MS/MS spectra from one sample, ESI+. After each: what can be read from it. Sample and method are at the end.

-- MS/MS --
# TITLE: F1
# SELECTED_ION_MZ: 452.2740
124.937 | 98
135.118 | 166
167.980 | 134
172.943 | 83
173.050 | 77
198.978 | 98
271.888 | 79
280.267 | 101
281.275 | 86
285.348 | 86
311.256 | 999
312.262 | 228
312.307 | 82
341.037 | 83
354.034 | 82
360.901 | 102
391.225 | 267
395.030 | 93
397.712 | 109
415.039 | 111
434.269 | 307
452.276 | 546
A weak lead: LPE 16:1, C21H42NO7P, [M+H]+. A better scan would help confirm this. (p = 0.69). Retention time: 8.4 min.
Peak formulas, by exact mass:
  135.118 C10H15+
  311.256 C19H35O3+ (loss of C2H8NO4P)
  391.225 C19H36O6P+ (loss of C2H7NO)
  434.269 C21H41NO6P+ (loss of H2O)
  452.276 C21H43NO7P+ (precursor)

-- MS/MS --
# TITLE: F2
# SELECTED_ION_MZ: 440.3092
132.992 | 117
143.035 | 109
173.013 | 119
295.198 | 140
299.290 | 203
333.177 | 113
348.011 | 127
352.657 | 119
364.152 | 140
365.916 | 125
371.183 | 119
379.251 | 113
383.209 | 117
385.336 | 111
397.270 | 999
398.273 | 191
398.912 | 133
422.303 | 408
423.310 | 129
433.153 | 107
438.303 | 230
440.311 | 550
Candidate ion formulas, none certain: C23H42N3O5+, score 0.11. Neutral losses: C2H8NO4P to 299.290. Retention time: 9.3 min.

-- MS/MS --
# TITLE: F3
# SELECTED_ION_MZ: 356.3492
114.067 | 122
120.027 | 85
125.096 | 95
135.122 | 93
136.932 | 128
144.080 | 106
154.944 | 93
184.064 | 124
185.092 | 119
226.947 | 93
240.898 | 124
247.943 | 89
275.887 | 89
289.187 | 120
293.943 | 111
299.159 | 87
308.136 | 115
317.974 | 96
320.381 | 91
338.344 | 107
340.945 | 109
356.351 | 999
Tentative composition C22H46NO2+. A better scan would help confirm this. Retention time: 9.4 min.

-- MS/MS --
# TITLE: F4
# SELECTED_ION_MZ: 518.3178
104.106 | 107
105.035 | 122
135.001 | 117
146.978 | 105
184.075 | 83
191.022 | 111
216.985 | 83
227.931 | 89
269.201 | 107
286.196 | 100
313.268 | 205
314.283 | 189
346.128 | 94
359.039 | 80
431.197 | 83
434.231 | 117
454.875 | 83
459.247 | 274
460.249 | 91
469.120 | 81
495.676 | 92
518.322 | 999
Likely the lipid LPC 16:0 (C24H50NO7P, [M+Na]+). A better scan would help confirm this. (p = 0.73). Retention time: 9.1 min.
Peak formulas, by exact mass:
  104.106 C5H14NO+
  105.035 C7H5O+
  286.196 C13H29NNaO4+
  434.231 C18H38NNaO7P+ (loss of C6H12)
  459.247 C21H41NaO7P+ (loss of C3H9N)
  518.322 C24H50NNaO7P+ (precursor)

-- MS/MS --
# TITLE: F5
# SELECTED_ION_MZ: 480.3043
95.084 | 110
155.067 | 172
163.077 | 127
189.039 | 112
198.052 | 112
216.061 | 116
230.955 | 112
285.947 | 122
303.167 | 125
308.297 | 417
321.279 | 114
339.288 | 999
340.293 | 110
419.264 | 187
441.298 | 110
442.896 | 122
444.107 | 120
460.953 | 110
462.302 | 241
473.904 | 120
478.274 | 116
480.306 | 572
Tentative composition C23H47NO7P+. A better scan would help confirm this. Retention time: 9.3 min.

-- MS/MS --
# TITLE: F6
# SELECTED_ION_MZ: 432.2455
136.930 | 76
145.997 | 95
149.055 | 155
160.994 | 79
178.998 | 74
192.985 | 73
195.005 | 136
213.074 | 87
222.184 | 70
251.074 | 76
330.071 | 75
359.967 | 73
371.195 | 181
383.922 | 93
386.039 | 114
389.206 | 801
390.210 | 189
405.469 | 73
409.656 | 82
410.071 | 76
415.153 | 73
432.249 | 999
Likely the lipid LPE O-14:1 (C19H40NO6P, [M+Na]+). This ion alone may not settle the call. (p = 0.72). Retention time: 8.4 min.
Peak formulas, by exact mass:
  145.997 C2H6NNaO3P+
  371.195 C17H33NaO5P+ (loss of C2H7NO)
  389.206 C17H35NaO6P+ (loss of C2H5N)
  432.249 C19H40NNaO6P+ (precursor)

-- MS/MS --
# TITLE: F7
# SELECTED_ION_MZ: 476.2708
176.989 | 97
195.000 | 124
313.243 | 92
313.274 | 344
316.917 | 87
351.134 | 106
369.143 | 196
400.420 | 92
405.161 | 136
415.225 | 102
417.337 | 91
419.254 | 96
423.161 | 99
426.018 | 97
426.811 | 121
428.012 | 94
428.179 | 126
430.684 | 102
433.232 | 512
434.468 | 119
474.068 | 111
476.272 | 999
Ion formula C21H44NNaO7P+; adduct and structure open. A better scan would help confirm this. Retention time: 9.1 min.

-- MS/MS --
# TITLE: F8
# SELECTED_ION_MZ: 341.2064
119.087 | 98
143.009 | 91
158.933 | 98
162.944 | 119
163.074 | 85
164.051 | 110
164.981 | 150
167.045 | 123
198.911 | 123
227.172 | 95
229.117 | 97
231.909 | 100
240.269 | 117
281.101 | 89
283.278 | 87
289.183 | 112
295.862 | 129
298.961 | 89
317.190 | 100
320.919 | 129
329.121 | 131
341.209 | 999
Tentative composition C20H30NaO3+. This ion alone may not settle the call. Much of the strong signal is not assigned to this ion. Retention time: 9.2 min.

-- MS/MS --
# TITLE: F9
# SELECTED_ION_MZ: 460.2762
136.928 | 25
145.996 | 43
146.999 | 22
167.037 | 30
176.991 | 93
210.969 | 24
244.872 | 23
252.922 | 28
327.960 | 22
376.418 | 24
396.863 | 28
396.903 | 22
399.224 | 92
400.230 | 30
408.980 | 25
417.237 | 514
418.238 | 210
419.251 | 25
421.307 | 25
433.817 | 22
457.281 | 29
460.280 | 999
A weak lead: LPE O-16:1, C21H44NO6P, [M+Na]+. A better scan would help confirm this. (p = 0.63). Retention time: 9.3 min.
Peak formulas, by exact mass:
  145.996 C2H6NNaO3P+
  176.991 C3H7NaO5P+
  399.224 C19H37NaO5P+ (loss of C2H7NO)
  417.237 C19H39NaO6P+ (loss of C2H5N)
  460.280 C21H44NNaO6P+ (precursor)

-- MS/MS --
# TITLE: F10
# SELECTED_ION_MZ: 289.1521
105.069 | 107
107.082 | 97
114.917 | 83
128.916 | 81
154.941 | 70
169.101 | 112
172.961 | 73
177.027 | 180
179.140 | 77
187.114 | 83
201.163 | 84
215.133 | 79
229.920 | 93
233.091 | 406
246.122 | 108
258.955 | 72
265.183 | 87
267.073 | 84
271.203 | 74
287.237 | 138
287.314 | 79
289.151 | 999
Tentative composition C12H27NaO4P+. A better scan would help confirm this. Retention time: 8.9 min.

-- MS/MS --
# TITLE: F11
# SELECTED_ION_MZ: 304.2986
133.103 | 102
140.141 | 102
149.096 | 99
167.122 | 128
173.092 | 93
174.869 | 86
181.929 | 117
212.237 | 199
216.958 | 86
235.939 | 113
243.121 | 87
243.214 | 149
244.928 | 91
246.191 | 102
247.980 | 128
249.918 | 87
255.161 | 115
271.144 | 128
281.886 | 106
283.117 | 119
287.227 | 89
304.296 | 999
Tentative composition C21H38N+. A better scan would help confirm this. Retention time: 8.9 min.

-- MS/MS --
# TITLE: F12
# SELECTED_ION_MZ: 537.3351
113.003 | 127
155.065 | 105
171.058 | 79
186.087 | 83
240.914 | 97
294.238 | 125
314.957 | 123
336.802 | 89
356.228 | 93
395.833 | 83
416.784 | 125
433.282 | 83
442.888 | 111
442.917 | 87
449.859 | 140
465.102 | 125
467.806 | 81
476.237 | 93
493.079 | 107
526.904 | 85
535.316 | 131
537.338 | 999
Tentative composition C28H50NaO8+. A better scan would help confirm this. Much of the strong signal is not assigned to this ion. Retention time: 9.4 min.

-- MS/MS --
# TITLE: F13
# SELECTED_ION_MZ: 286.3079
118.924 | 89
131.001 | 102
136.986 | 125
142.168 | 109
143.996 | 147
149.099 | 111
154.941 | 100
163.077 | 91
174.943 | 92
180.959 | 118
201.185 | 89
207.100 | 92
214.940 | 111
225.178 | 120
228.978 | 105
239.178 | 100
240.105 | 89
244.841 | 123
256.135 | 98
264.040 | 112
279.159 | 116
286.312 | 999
Tentative composition C18H40NO+. A better scan would help confirm this. Much of the strong signal is not assigned to this ion. Retention time: 9.1 min.

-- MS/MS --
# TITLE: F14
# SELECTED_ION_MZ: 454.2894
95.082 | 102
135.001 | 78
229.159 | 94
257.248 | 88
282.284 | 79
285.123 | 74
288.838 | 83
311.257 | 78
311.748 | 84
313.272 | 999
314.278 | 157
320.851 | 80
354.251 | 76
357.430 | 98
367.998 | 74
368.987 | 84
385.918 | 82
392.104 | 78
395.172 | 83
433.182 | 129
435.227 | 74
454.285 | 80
Tentative composition C21H45NO7P+. Class: Glycerophospholipids. A better scan would help confirm this. (p = 0.87). Retention time: 8.9 min.
Peak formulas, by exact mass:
  229.159 C16H21O+
  257.248 C16H33O2+ (loss of C5H12NO5P)
  311.257 C19H35O3+ (loss of C2H10NO4P)
  313.272 C19H37O3+ (loss of C2H8NO4P)

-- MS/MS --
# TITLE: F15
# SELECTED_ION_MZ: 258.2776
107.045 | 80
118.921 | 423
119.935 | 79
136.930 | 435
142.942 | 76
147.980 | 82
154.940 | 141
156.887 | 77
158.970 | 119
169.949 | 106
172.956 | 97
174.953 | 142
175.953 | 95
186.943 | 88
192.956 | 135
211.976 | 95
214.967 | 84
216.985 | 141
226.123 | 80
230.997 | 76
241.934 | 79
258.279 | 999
Tentative composition C16H36NO+. A better scan would help confirm this. Much of the strong signal is not assigned to this ion. Retention time: 9.4 min.

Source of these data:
Source: Fusobacterium periodonticum
MS platform: maXis
Material: biofilm extract
Project: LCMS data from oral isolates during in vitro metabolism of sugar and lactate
